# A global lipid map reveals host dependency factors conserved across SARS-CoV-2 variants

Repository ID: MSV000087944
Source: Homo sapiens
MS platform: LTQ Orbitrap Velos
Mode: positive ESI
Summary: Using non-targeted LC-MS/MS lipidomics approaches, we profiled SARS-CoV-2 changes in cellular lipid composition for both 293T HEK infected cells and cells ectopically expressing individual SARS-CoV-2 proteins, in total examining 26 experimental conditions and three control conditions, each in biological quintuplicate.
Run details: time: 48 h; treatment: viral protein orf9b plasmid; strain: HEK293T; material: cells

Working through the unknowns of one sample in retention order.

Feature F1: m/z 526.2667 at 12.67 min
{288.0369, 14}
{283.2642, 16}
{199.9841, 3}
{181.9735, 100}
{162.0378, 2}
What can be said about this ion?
Formula candidates: C27H44NO5S2+ (100% of fragment height). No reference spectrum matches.

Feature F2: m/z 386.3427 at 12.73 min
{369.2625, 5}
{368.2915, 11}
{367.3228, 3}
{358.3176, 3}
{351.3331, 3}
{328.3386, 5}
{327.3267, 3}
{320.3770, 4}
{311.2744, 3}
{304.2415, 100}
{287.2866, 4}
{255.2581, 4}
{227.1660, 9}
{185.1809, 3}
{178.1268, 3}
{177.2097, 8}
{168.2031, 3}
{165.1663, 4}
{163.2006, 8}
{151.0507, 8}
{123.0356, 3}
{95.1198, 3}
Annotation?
Best ion formula, uncertain: C26H44NO+. A better scan would help confirm this. Much of the strong signal is not assigned to this ion.

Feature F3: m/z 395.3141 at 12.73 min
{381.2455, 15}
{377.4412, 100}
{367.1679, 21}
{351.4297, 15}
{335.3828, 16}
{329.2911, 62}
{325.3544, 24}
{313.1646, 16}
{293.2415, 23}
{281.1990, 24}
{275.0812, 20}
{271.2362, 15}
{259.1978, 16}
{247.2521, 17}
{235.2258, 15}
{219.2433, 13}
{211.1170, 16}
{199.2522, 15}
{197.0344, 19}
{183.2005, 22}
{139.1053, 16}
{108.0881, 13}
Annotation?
Best ion formula, uncertain: C22H44NaO4+. This ion alone may not settle the call.

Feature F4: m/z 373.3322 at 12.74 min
{369.2032, 2}
{349.3060, 2}
{336.4182, 2}
{325.3310, 3}
{324.3275, 5}
{323.9949, 3}
{323.9440, 2}
{313.3297, 9}
{312.3270, 27}
{311.2953, 100} <C20H39O2+ (C2H6O2 lost)>
{224.7642, 2}
{157.8418, 2}
{136.0889, 2}
{122.0806, 4}
{109.1007, 3}
{97.1010, 3}
{95.0855, 4}
What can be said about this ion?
Likely formula C22H44O4 ([M+H]+, ion C22H45O4+). A better scan would help confirm this.
Chance of each structure for C22H44O4 [M+H]+: 2-(2-hydroxyethoxy)ethyl octadecanoate, CCCCCCCCCCCCCCCCCC(=O)OCCOCCO (0.31); 2-(2-hydroxyethoxy)ethyl 16-methylheptadecanoate, CC(C)CCCCCCCCCCCCCCC(=O)OCCOCCO (0.09); not listed (0.60)

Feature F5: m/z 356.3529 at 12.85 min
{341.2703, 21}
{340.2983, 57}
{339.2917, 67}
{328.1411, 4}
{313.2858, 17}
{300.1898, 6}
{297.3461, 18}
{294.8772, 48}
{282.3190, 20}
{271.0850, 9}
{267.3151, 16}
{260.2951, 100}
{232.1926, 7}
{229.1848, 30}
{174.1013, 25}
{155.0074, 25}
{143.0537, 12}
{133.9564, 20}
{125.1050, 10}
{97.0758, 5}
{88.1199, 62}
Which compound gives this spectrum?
Composition C22H46NO2+; not identified further.

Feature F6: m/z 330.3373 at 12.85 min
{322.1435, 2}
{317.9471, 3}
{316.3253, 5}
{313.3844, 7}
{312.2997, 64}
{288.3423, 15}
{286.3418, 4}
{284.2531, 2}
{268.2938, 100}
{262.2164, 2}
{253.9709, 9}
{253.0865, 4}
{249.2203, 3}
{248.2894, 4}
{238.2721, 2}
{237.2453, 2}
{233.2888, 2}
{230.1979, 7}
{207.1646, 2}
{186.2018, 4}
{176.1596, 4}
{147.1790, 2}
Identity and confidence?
Best ion formula, uncertain: C20H44NO2+. Much of the strong signal is not assigned to this ion.

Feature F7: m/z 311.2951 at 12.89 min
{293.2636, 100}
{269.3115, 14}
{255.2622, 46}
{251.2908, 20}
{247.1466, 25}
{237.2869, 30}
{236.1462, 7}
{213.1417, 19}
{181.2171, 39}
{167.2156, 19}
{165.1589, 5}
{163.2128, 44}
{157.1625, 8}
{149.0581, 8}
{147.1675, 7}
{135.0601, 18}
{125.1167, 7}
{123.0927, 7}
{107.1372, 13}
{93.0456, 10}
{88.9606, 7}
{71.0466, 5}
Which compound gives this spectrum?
Best ion formula, uncertain: C20H39O2+. Much of the strong signal is not assigned to this ion.

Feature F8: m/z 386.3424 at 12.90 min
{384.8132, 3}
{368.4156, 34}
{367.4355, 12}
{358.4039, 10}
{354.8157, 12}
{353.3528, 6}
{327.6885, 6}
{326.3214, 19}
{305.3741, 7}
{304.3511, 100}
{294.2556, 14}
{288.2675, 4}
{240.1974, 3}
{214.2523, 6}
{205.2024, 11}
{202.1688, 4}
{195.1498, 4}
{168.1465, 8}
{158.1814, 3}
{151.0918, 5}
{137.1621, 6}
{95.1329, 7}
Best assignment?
Best ion formula, uncertain: C26H44NO+. A better scan would help confirm this. Much of the strong signal is not assigned to this ion.

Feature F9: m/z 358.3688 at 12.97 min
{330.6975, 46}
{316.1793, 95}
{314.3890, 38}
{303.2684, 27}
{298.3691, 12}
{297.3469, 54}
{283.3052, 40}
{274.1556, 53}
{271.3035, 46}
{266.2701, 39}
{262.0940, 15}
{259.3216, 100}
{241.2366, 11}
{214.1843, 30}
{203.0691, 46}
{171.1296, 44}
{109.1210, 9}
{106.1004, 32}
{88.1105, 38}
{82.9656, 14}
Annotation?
Best ion formula, uncertain: C22H48NO2+. Much of the strong signal is not assigned to this ion.

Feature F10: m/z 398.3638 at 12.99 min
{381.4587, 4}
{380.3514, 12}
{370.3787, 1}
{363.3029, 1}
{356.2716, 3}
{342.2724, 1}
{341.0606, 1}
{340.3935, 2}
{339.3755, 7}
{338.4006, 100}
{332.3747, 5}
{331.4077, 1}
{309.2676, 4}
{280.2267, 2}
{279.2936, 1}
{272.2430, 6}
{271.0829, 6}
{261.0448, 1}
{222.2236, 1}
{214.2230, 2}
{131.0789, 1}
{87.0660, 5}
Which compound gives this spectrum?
Best ion formula, uncertain: C24H48NO3+. Much of the strong signal is not assigned to this ion.

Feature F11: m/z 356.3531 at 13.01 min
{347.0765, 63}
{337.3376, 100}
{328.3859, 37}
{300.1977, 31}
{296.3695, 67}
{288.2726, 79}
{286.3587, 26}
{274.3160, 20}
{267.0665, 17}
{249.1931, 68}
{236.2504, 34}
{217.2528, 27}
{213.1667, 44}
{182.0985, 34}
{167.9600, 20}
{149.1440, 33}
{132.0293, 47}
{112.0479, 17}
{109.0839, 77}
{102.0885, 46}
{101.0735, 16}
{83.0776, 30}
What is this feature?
Best ion formula, uncertain: C22H46NO2+. Much of the strong signal is not assigned to this ion.

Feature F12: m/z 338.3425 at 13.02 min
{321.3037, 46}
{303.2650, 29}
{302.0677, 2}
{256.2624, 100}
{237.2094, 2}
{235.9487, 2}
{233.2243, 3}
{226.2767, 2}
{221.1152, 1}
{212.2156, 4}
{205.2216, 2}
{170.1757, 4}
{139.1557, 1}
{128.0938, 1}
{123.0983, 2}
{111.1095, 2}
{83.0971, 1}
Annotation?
Composition C22H44NO+; not identified further. A better scan would help confirm this.

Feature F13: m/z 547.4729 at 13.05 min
{547.4731, 100} <C35H63O4+ precursor>
{292.2345, 15}
{265.2521, 14}
{247.2425, 6} <C18H31+>
{237.2229, 20}
{219.2105, 8} <C16H27+>
{209.1902, 12} <C14H25O+>
{191.1799, 10} <C14H23+>
{177.1116, 8}
{149.1328, 19} <C11H17+>
{137.1327, 10} <C10H17+>
{135.1174, 43} <C10H15+>
{134.0892, 7}
{133.0858, 14}
{123.1172, 19} <C9H15+>
{121.1015, 46} <C9H13+>
{111.1169, 14} <C8H15+>
{109.1018, 25} <C8H13+>
{107.0857, 14} <C8H11+>
{97.1014, 29} <C7H13+>
{95.0857, 51} <C7H11+>
{93.0698, 10} <C7H9+>
Which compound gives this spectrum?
Best ion formula, uncertain: C35H63O4+.

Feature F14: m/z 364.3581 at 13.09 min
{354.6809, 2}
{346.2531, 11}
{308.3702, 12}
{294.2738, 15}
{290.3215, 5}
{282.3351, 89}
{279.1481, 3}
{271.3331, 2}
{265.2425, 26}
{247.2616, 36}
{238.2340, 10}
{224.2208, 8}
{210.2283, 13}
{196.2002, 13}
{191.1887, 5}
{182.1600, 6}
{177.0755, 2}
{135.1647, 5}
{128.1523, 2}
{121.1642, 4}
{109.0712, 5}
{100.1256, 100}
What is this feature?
Best ion formula, uncertain: C24H46NO+. A better scan would help confirm this. Much of the strong signal is not assigned to this ion.

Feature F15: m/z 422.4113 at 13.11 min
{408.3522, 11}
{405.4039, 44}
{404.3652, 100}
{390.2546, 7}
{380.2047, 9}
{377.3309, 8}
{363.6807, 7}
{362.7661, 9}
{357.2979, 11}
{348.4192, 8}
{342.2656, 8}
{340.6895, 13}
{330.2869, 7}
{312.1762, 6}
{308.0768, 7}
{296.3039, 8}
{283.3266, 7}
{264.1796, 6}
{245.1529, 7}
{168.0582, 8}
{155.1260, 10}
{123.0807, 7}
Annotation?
Small ions: 123.0807 C8H11O+. Formula: undetermined. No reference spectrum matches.

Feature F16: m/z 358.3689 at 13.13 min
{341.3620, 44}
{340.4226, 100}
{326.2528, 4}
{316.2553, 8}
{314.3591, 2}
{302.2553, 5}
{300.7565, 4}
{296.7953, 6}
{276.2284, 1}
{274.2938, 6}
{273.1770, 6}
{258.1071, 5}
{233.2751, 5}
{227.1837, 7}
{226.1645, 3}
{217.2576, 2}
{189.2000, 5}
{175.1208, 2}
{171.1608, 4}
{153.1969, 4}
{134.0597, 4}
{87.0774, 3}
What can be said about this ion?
Composition C22H48NO2+; not identified further. A better scan would help confirm this.

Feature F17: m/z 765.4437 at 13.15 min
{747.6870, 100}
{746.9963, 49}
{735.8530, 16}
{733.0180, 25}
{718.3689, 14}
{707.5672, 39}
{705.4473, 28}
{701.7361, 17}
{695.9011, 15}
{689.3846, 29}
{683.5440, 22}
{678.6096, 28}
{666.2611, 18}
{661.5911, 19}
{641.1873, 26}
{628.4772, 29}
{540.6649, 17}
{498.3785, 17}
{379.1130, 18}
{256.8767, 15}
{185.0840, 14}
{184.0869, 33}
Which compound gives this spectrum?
Best ion formula, uncertain: C41H65O13+.

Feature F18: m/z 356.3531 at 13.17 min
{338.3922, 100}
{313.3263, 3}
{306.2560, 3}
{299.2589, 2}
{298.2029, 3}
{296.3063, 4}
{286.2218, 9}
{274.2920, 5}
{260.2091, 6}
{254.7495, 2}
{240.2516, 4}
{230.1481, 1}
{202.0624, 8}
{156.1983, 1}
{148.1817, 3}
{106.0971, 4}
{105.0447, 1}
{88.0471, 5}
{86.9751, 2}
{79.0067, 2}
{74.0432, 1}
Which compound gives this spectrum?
Best ion formula, uncertain: C22H46NO2+. Much of the strong signal is not assigned to this ion.

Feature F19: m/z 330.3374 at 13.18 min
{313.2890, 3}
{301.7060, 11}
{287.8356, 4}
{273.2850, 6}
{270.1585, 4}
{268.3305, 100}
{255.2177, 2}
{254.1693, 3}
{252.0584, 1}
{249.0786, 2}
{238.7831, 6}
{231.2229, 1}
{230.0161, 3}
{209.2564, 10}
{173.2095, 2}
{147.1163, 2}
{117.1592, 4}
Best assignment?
Best ion formula, uncertain: C20H44NO2+. Much of the strong signal is not assigned to this ion.

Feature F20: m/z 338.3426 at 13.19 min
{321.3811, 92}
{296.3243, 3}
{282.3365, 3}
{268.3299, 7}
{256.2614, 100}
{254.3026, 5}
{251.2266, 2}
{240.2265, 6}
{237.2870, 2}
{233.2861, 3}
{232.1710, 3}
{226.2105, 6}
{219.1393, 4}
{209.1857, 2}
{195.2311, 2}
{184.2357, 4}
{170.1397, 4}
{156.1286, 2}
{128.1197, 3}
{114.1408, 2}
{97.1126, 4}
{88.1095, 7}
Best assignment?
Composition C22H44NO+; not identified further. A better scan would help confirm this.

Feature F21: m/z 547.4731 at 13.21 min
{547.4733, 100} <C35H63O4+ precursor>
{292.2369, 14}
{265.2549, 8}
{247.2067, 7} <C17H27O+>
{237.2224, 18} <C16H29O+>
{219.2127, 12}
{209.1904, 21} <C14H25O+>
{191.1805, 11} <C14H23+>
{163.1495, 9}
{149.1335, 14} <C11H17+>
{137.1335, 11} <C10H17+>
{135.1174, 35} <C10H15+>
{133.0860, 21}
{123.1172, 17} <C9H15+>
{121.1016, 39} <C9H13+>
{121.0653, 8} <C8H9O+>
{111.1171, 17} <C8H15+>
{109.1015, 36} <C8H13+>
{107.0864, 8} <C8H11+>
{97.1015, 26} <C7H13+>
{95.0856, 38} <C7H11+>
{93.0705, 11} <C7H9+>
Identity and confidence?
Best ion formula, uncertain: C35H63O4+.

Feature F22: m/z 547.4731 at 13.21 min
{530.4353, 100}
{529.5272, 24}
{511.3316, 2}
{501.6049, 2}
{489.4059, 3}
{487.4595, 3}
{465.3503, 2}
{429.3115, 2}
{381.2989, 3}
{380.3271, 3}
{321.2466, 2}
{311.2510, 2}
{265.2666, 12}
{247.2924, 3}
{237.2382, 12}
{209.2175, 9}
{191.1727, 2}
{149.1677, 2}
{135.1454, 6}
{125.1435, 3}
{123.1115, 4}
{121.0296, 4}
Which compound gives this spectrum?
Composition C35H63O4+; not identified further. A better scan would help confirm this.
